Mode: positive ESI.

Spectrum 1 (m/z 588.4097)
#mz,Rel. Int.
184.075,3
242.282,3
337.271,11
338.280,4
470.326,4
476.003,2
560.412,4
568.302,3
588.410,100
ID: [M+Na]+ of C30H55N5O5; a weak lead is Viscumamide, CCC(C)C1NC(=O)C(CC(C)C)NC(=O)C(C(C)CC)NC(=O)C(CC(C)C)NC(=O)C(CC(C)C)NC1=O or something close to it. Another ion of the same compound would help confirm this. Elutes at 435 s.
Annotated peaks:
- 184.075: C10H8N4+•
- 588.410: C30H55N5NaO5+ (precursor)

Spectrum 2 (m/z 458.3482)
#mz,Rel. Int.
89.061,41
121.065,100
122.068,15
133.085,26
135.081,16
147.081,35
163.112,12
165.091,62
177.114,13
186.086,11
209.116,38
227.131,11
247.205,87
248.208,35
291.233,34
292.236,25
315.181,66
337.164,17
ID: [M+NH4]+ of C25H44O6; a weak lead is CCCCCCC(C)(C)c1ccc(OCCOCCOCCOCCOCCO)cc1 or something close to it. Elutes at 462 s.
Annotated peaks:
- 121.065: C8H9O+
- 135.081: C9H11O+
- 147.081: C10H11O+
- 163.112: C11H15O+
- 165.091: C10H13O2+
- 227.131: C15H17NO+•
- 247.205: C17H27O+
- 315.181: C16H27O6+
Candidates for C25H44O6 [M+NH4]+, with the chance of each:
- 0.43 CCCCCCC(C)(C)c1ccc(OCCOCCOCCOCCOCCO)cc1
- 0.11 CCCCCCCCCc1ccc(OCCOCCOCCOCCOCCO)cc1
- 0.04 CCCCCC(C)(CC)c1ccc(OCCOCCOCCOCCOCCO)cc1
- 0.04 CCC(C)CCC(CC)c1ccc(OCCOCCOCCOCCOCCO)cc1
- 0.38 other

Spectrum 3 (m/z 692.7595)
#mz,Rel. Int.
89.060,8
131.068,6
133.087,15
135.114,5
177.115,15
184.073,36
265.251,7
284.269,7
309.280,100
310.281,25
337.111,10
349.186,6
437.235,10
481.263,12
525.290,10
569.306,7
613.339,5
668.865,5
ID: Fragments with one fitting formula: 133.087 C6H13O3+, 89.060 C4H9O2+. Formula: undetermined. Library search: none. Elutes at 484 s.

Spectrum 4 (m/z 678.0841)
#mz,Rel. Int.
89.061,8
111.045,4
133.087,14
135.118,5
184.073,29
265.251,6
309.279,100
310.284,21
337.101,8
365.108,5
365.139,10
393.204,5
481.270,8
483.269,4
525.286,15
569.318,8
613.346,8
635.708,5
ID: Fragments with one fitting formula: 135.118 C10H15+, 133.087 C6H13O3+. Formula: undetermined. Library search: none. Elutes at 486 s.

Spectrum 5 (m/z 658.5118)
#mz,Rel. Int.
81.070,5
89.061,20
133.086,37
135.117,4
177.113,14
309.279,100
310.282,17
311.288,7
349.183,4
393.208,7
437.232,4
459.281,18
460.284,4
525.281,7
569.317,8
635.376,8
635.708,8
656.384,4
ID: Tentative composition C33H72NO11+. Elutes at 486 s.
Annotated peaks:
- 81.070: C6H9+
- 133.086: C6H13O3+
- 135.117: C10H15+
- 177.113: C8H17O4+
- 309.279: C20H37O2+
- 459.281: C20H43O11+
Candidates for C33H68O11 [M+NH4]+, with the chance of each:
- 0.23 CCCCCCCCCCCC(C)OCCOCCOCCOCCOCCOCCOCCOCCOCCOCCO
- 0.12 C13-Alcohol-10-ethoxylate, CCCCCCCCCCCCCOCCOCCOCCOCCOCCOCCOCCOCCOCCOCCO
- 0.65 other

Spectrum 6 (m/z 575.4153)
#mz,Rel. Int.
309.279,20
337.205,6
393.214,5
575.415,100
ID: Tentative composition C35H59O4S+. This scan alone may not settle the call. Elutes at 489 s.
Annotated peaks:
- 309.279: C20H37O2+
- 575.415: C35H59O4S+ (precursor)

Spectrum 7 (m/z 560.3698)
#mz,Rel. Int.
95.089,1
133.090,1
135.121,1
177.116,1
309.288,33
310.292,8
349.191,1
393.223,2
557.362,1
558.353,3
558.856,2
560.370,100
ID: Tentative composition C27H56NNaO7P+. Another ion of the same compound would help confirm this. Elutes at 527 s.

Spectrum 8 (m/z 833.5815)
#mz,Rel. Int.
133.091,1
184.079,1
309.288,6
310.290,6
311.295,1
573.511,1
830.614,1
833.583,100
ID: Tentative composition C47H82N2O8P+. Another ion of the same compound would help confirm this. Elutes at 535 s.

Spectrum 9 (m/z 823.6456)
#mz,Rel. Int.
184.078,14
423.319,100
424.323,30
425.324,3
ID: Tentative composition C48H89NO7P+. What was isolated is the M+1 isotope of that ion. Elutes at 574 s.

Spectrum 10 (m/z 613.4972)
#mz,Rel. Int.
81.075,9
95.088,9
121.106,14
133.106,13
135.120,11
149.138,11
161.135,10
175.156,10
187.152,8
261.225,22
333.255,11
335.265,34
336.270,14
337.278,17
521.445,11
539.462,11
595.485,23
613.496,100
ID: Formula: undetermined. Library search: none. Elutes at 577 s.

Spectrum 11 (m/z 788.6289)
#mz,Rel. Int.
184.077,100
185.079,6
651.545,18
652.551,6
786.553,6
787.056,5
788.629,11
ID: A weak lead: SM 38:3;O3, C43H83N2O7P, [M+NH4]+. Elutes at 603 s.
Annotated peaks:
- 184.077: C12H10NO+
- 788.629: C43H87N3O7P+ (precursor)

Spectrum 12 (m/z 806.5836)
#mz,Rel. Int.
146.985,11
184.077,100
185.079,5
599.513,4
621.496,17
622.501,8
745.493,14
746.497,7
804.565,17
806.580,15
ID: Tentative composition C45H86KNO6P+. Another ion of the same compound would help confirm this. Elutes at 615 s.
Annotated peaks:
- 184.077: C12H10NO+
- 806.580: C45H86KNO6P+ (precursor)

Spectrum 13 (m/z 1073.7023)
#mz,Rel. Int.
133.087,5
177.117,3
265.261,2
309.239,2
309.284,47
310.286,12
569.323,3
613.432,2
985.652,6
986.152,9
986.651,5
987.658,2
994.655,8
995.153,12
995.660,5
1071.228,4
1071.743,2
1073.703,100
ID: Losses from the precursor: C6H6 to 995.660. Fragments with one fitting formula: 133.087 C6H13O3+. Formula: undetermined. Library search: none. Elutes at 684 s.

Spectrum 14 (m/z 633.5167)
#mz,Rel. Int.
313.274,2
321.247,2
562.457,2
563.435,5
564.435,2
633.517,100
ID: Tentative composition C36H70N2NaO5+. Another ion of the same compound would help confirm this. Elutes at 690 s.

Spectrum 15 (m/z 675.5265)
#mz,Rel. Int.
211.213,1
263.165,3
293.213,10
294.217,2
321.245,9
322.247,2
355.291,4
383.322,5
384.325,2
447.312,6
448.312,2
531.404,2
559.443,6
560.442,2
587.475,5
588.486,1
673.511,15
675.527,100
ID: Formula: undetermined. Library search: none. Elutes at 694 s.

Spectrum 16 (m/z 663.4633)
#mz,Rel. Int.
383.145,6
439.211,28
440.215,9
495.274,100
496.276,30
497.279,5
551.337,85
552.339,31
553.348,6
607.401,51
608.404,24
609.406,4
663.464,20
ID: Losses from the precursor: C4H8 to 607.401. Tentative formulas, best first: C42H63O6+ 0.34. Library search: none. Elutes at 708 s.

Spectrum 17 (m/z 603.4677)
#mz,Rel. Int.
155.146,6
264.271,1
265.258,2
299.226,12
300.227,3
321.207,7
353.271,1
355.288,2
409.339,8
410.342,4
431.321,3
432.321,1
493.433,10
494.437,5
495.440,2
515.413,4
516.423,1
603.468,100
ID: Formula: undetermined. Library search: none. Elutes at 711 s.

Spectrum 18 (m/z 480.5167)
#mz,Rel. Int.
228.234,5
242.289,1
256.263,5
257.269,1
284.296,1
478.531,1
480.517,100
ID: Ion C32H66NO+, likely [M+H]+ of C32H65NO; structure open. Elutes at 787 s.
Annotated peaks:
- 228.234: C14H30NO+
- 256.263: C16H34NO+
- 284.296: C18H38NO+
- 480.517: C32H66NO+ (precursor)
Candidates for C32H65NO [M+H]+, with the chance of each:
- 0.28 N-octadecyltetradecanamide, CCCCCCCCCCCCCCCCCCNC(=O)CCCCCCCCCCCCC
- 0.24 N-hexadecylhexadecanamide, CCCCCCCCCCCCCCCCNC(=O)CCCCCCCCCCCCCCC
- 0.07 N-tetradecyloctadecanamide, CCCCCCCCCCCCCCCCCC(=O)NCCCCCCCCCCCCCC
- 0.41 other

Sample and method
Source given for the study: food metagenome
Instrument: maXis
Preparation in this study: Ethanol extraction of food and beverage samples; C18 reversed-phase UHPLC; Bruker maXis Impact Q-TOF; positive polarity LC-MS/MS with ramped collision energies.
Extract: ethanol
Method: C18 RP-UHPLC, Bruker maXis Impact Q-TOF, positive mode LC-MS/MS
Material: food and beverage
Project: Global Foodomics dataset 3500
